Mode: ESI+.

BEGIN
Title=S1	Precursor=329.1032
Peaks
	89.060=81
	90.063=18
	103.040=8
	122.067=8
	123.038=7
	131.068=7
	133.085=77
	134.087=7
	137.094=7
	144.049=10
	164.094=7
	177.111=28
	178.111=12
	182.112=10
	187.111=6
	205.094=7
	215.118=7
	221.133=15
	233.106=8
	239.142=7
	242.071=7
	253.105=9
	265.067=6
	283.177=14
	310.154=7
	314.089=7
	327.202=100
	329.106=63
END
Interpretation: Fragments with one fitting formula: 103.040 C4H7O3+, 89.060 C4H9O2+. Possible markers: 89.060 (polyethylene glycol unit). No confident formula. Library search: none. Observed at 2.4 min.

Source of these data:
Organism: Homo sapiens
Acquired on: maXis impact HD
Method: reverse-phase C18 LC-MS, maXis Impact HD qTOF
Material: stool (fecal swab)
Extract: 90% ethanol-water
Data set: American Gut Phase 1 - Metabolomics
MassIVE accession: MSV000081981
